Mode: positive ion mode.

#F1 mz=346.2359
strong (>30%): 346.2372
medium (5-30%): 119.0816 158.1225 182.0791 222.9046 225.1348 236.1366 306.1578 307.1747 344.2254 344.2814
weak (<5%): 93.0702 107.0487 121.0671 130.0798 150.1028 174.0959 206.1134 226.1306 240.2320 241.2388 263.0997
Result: Ion formula probably C21H32NO3+. Another ion of the same compound would help confirm this. RT = 4.5 min

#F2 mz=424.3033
strong (>30%): 140.1072 [C8H14NO+] 158.1155 374.2707 [C23H36NO3+ (CH6O2 lost)] 392.2806 [C23H38NO4+ (CH4O lost)] 406.2948 [C24H40NO4+ (H2O lost)] 424.3082 [C24H42NO5+ precursor]
medium (5-30%): 75.8765 79.9988 93.0690 [C7H9+] 98.0582 105.0684 [C8H9+] 107.0859 [C8H11+] 119.0872 [C9H11+] 123.0796 [C8H11O+] 130.0735 141.1086 159.1184 161.1344 [C12H17+] 162.1456 186.1483 [C10H20NO2+] 189.1250 204.1577 [C10H22NO3+] 221.1500 222.1581 228.1617 [C12H22NO3+ (C12H20O2 lost)] 230.1418 240.1454 261.1712 [C13H25O5+ (C11H17N lost)] 303.2734 315.1796 346.2292 347.2438 351.2809 393.2809 407.2961 408.2956
Result: Ion formula probably C24H42NO5+. Estimated probability 0.58. RT = 6.7 min

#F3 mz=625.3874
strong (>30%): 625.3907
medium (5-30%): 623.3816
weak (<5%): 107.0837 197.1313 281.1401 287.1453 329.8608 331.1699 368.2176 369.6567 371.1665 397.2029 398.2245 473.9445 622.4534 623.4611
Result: Ion formula probably C32H58NaO10+. Another ion of the same compound would help confirm this. RT = 6.8 min

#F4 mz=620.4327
strong (>30%): 510.2938 620.4404 [C32H62NO10+ precursor]
medium (5-30%): 133.0873 [C6H13O3+] 209.1281 233.1919 [C16H25O+] 235.1967 255.1011 [C16H15O3+] 281.1985 311.1794 [C24H23+] 359.2729 397.2039 [C17H33O10+] 397.2292 398.2049 [C16H32NO10+] 419.2182 449.6668 603.4132 [C32H59O10+ (NH3 lost)] 604.4131
Result: Ion formula C32H62NO10+; adduct and structure open. Likely class: Benzene and substituted derivatives. This scan alone may not settle the call. Estimated probability 0.92. RT = 6.8 min

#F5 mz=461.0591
strong (>30%): 219.0948 242.9744 458.3807
medium (5-30%): 134.0955 [C9H12N+] 135.1018 143.0256 144.0358 172.0395 [C10H6NO2+] 179.0021 181.0014 188.0555 206.9979 207.9974 208.9948 220.0965 225.8989 233.1871 236.1467 [C14H22NS+] 243.9733 244.9706 [C9H7Cl2N2S+] 256.8402 287.1793 319.2166 320.2230 401.2581 420.7474 454.9647 455.2800 456.9578 459.3848 461.0624 [C20H24Cl3N2O2S+ precursor]
weak (<5%): 184.0003 [C8H7ClNS+] 221.0929 437.2368 459.2030
Result: [M+H]+ of C20H23Cl3N2O2S, probably Barbamide, COC(=CC(=O)N(C)C(Cc1ccccc1)c1nccs1)CC(C)C(Cl)(Cl)Cl. Estimated probability 0.70. RT = 7.4 min.
Structure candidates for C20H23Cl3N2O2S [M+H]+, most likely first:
0.70 Barbamide, COC(=CC(=O)N(C)C(Cc1ccccc1)c1nccs1)CC(C)C(Cl)(Cl)Cl
0.30 none of these

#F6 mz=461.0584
strong (>30%): 134.0970 [C9H12N+] 179.0004 [C8H4ClN2O+] 206.9951 219.0945 242.9740 244.9737 459.3869
medium (5-30%): 53.0421 108.0573 [C4H11ClN+] 109.1011 [C8H13+] 135.1003 143.0233 144.0339 171.0188 172.0290 [C5H12Cl2NO+] 179.1202 180.9962 182.0159 188.0481 188.0745 [C8H14NO2S+] 189.0538 207.9954 208.9930 220.0970 221.0946 [C16H13O+] 233.1924 236.1521 246.9684 [C13H5Cl2O+] 315.1772 319.2169 320.2095 403.1447 411.6750 458.3857 459.3083 461.0639 [C20H24Cl3N2O2S+ precursor]
Result: [M+H]+ of C20H23Cl3N2O2S, probably Barbamide, COC(=CC(=O)N(C)C(Cc1ccccc1)c1nccs1)CC(C)C(Cl)(Cl)Cl. Estimated probability 0.71. RT = 7.4 min.
Structure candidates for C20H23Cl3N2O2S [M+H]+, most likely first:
0.71 Barbamide, COC(=CC(=O)N(C)C(Cc1ccccc1)c1nccs1)CC(C)C(Cl)(Cl)Cl
0.29 none of these

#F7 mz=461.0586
strong (>30%): 134.0955 [C9H12N+] 143.0231 179.0025 180.9983 206.9962 208.9951 219.0949 242.9742
medium (5-30%): 108.0572 [C4H11ClN+] 135.1015 140.1067 [C8H14NO+] 144.0333 145.0218 148.9911 151.1253 154.1243 [C9H16NO+] 155.0699 171.0179 188.0511 199.0724 208.0037 220.0958 221.0903 233.1839 236.1487 [C14H22NS+] 237.1524 243.9753 244.9683 319.2198 320.2215 360.2531 449.2950 458.3782 459.3003 459.3878 461.0528
Result: [M+H]+ of C20H23Cl3N2O2S, probably Barbamide, COC(=CC(=O)N(C)C(Cc1ccccc1)c1nccs1)CC(C)C(Cl)(Cl)Cl. Estimated probability 0.71. RT = 7.5 min.
Structure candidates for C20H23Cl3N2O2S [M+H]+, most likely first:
0.71 Barbamide, COC(=CC(=O)N(C)C(Cc1ccccc1)c1nccs1)CC(C)C(Cl)(Cl)Cl
0.29 none of these

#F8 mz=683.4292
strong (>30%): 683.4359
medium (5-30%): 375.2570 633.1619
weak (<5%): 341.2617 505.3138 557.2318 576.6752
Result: Ion formula probably C35H64NaO11+. Another ion of the same compound would help confirm this. RT = 7.5 min

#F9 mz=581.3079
strong (>30%): 581.3098 [C35H41N4O4+ precursor]
medium (5-30%): 421.2366 422.2353 [C26H32NO4+ (C9H9N3 lost)] 435.2507 479.2465 [C30H31N4O2+ (C5H10O2 lost)] 494.2713 [C33H36NO3+ (C2H5N3O lost)] 553.2817 [C33H37N4O4+ (C2H4 lost)] 554.2797
weak (<5%): 155.0699 [C8H11O3+] 290.2097 291.1586 291.2201 [C16H27N4O+] 292.1822 [C19H22N3+] 309.1747 [C18H21N4O+] 310.1579 311.2539 393.1944 393.2212 420.2462 [C29H30N3+ (C6H11NO4 lost)] 436.2538 438.2438 465.2325 478.2712 480.2411 [C34H30N3+ (CH11NO4 lost)] 491.2449 [C31H31N4O2+ (C4H10O2 lost)] 493.2626 [C31H33N4O2+ (C4H8O2 lost)] 494.3246 495.2701 507.2741 [C32H35N4O2+ (C3H6O2 lost)] 508.2709 509.3537 552.2697 555.2961 [C33H39N4O4+ (C2H2 lost)] 569.7892 579.4683
Result: Ion C35H41N4O4+, likely [M+H]+ of C35H40N4O4; structure open. Estimated probability 0.77. RT = 8.5 min

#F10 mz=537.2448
strong (>30%): 509.2550 [C31H33N4O3+ (CO lost)] 537.2487 [C32H33N4O4+ precursor]
medium (5-30%): 171.1124 [C8H15N2O2+] 421.2017 [C27H25N4O+ (C5H8O3 lost)] 422.2033 [C24H28N3O4+ (C8H5N lost)] 434.3099 435.1738 435.2137 436.2191 437.2418 448.2273 449.1976 [C28H25N4O2+ (C4H8O2 lost)] 450.1971 454.3096 465.2274 [C29H29N4O2+ (C3H4O2 lost)] 465.2678 [C30H33N4O+ (C2O3 lost)] 481.2723 489.7791 508.2384 510.2561 535.2330
weak (<5%): 409.2356 463.2084 [C29H27N4O2+ (C3H6O2 lost)] 465.1912 [C28H25N4O3+ (C4H8O lost)] 480.2027 480.2443 483.2751 507.2361 [C31H31N4O3+ (CH2O lost)] 534.3026 535.3367
Result: Ion formula probably C32H33N4O4+. This scan alone may not settle the call. Estimated probability 0.67. RT = 9.2 min

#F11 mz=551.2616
strong (>30%): 533.2509 [C33H33N4O3+ (H2O lost)] 551.2635 [C33H35N4O4+ precursor]
medium (5-30%): 299.1974 460.2258 461.2391 462.2329 463.2105 [C29H27N4O2+ (C4H8O2 lost)] 478.2375 [C32H32NO3+ (CH3N3O lost)] 479.2412 [C30H31N4O2+ (C3H4O2 lost)] 494.2642 522.2219 523.2673 [C32H35N4O3+ (CO lost)] 534.2541 549.3137
weak (<5%): 252.1595 [C14H22NO3+] 263.1516 293.1782 294.1841 407.2196 421.2373 422.2403 435.2241 [C26H31N2O4+ (C7H4N2 lost)] 436.2083 449.2013 [C28H25N4O2+ (C5H10O2 lost)] 450.2283 464.2140 473.2654 [C32H33N4+ (CH2O4 lost)] 477.2576 [C32H33N2O2+ (CH2N2O2 lost)] 491.2389 [C31H31N4O2+ (C2H4O2 lost)] 495.2757 [C31H35N4O2+ (C2O2 lost)] 496.2811 524.2631 528.9853 535.2629 536.2321 549.3733
Result: Ion formula probably C33H35N4O4+. Estimated probability 0.63. RT = 9.2 min

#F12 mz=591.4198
strong (>30%): 307.2237 [C19H31O3+] 411.3606 [C29H47O+ (C6H12O6 lost)] 412.3612
medium (5-30%): 109.0146 [C2H5O5+] 128.0878 157.1065 163.1093 239.1016 308.2259 311.1902 321.2382 375.2068 412.4300 413.3674 429.3751 [C29H49O2+ (C6H10O5 lost)] 460.2222 463.7816 588.3542 589.3858
weak (<5%): 95.0862 [C7H11+] 132.0935 147.1172 [C11H15+] 163.1421 177.1699 337.2852 [C25H37+] 591.4153
Result: Ion C35H59O7+, likely [M+H]+ of C35H58O7; structure open. This scan alone may not settle the call. Estimated probability 0.77. RT = 9.2 min.
Structure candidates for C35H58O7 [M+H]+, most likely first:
0.43 CCC(CCC(C)C1CCC2C3C(=O)C=C4CC(OC5OC(CO)C(O)C(O)C5O)CCC4(C)C3CCC12C)C(C)C
0.57 none of these

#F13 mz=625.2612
strong (>30%): 625.2661 [C32H42NaO11+ precursor]
medium (5-30%): 296.2010 305.2507 [C20H33O2+] 335.2622 337.2442 343.1960 [C14H31O9+] 350.2415 407.2146 [C24H32NaO4+] 433.2230 451.2071 452.2087 465.2247 466.2328 467.2325 [C24H35O9+ (C8H7NaO2 lost)] 478.2383 479.2243 492.2126 493.2519 [C28H38NaO6+ (C4H4O5 lost)] 494.2618 503.2426 504.2504 507.2107 523.2247 [C28H36NaO8+ (C4H6O3 lost)] 533.3712 537.2548 [C31H37O8+ (CH5NaO3 lost)] 538.2587 539.2643 547.2361 565.2429 566.2449 621.4008 621.5158 623.2548 623.3755 623.4506
weak (<5%): 421.2312 [C25H34NaO4+]
Result: Ion formula probably C32H42NaO11+. This scan alone may not settle the call. Estimated probability 0.71. RT = 9.5 min

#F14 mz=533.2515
strong (>30%): 515.2443 [C33H31N4O2+ (H2O lost)] 533.2554 [C33H33N4O3+ precursor]
medium (5-30%): 500.2184 501.2260 [C32H29N4O2+ (CH4O lost)] 505.2574 [C32H33N4O2+ (CO lost)] 516.2458 517.2566
weak (<5%): 239.1511 254.1758 277.1006 444.2323 456.2325 458.2547 [C32H32N3+ (CHNO3 lost)] 459.2560 [C31H31N4+ (C2H2O3 lost)] 460.2654 461.2308 471.1812 [C30H23N4O2+ (C3H10O lost)] 471.2554 [C32H31N4+ (CH2O3 lost)] 472.2182 472.2511 473.2386 474.2269 477.2662 [C31H33N4O+ (C2O2 lost)] 478.2760 486.2006 487.2097 487.2529 [C32H31N4O+ (CH2O2 lost)] 488.2563 489.2621 490.2363 502.2317 503.2074 506.2589 507.2680 518.2416 531.2344
Result: Ion formula probably C33H33N4O3+. Estimated probability 0.60. RT = 10.1 min

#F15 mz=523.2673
strong (>30%): 523.2703 [C32H35N4O3+ precursor]
medium (5-30%): 407.2224 [C27H27N4+ (C5H8O3 lost)] 411.1945 [C28H27O3+ (C4H8N4 lost)] 421.2026 [C27H25N4O+ (C5H10O2 lost)] 435.2167 [C28H27N4O+ (C4H8O2 lost)] 436.2220 449.2346 [C29H29N4O+ (C3H6O2 lost)] 450.2402 [C31H32NO2+ (CH3N3O lost)] 477.2625 [C31H33N4O+ (CH2O2 lost)] 495.2762 [C31H35N4O2+ (CO lost)]
weak (<5%): 97.0641 [C6H9O+] 146.1189 [C7H16NO2+] 151.0754 [C9H11O2+] 207.0846 210.1929 225.0756 [C12H9N4O+] 283.2644 330.1948 [C22H24N3+ (C10H11NO3 lost)] 331.2248 344.2068 422.2422 437.2218 451.2466 [C29H31N4O+ (C3H4O2 lost)] 452.2382 [C29H30N3O2+ (C3H5NO lost)] 461.2843 465.2224 [C30H29N2O3+ (C2H6N2 lost)] 476.2585 478.2687 479.2411 [C30H31N4O2+ (C2H4O lost)] 479.2805 [C31H35N4O+ (CO2 lost)] 494.2683 496.2881 497.2809 521.1975 521.2982 521.4107
Result: Ion C32H35N4O3+, likely [M+H]+ of C32H34N4O3; structure open. Likely class: Tetrapyrroles and derivatives. This scan alone may not settle the call. Estimated probability 0.77. RT = 10.1 min

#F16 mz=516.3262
strong (>30%): 516.3297 [C28H47NNaO6+ precursor]
medium (5-30%): 174.1236 [C10H17NNa+] 175.1183 202.1238 [C13H16NO+] 239.2366 [C16H31O+] 241.2393 248.1270 257.2455 [C16H33O2+] 344.1808 [C18H27NNaO4+ (C10H20O2 lost)] 456.3029 457.3103
weak (<5%): 95.0867 [C7H11+] 109.1019 [C8H13+] 121.0622 [C6H10NaO+] 121.1001 127.1465 [C9H19+] 132.1037 [C6H14NO2+] 147.1164 192.1295 197.0788 204.0986 [C10H15NNaO2+] 221.1223 233.1497 [C13H22NaO2+] 240.2444 258.2500 266.1347 [C12H21NNaO4+] 267.1462 273.1593 317.1758 321.2943 348.1399 [C16H23NNaO6+ (C12H24 lost)] 400.2432 [C22H35NNaO4+ (C6H12O2 lost)] 404.1947 405.2094 411.3427 [C25H47O4+ (C3NNaO2 lost)]
Result: Ion C28H47NNaO6+, likely [M+Na]+ of C28H47NO6; structure open. This scan alone may not settle the call. Estimated probability 0.78. RT = 10.2 min

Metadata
Source: Cyanobacteria
Acquired on: maXis
Preparation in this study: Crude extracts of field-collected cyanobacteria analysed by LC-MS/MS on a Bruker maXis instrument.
Study design: A crude extract library of field-collected marine cyanobacteria from Panama and the Red Sea, profiled by LC-MS/MS for natural product discovery. Each run is a different field collection, with no designed comparison between groups.
Method: maXis LC-MS/MS
Material: field-collected marine cyanobacteria crude extract
Dataset: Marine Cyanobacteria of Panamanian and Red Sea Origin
Keywords: cyanobacteria
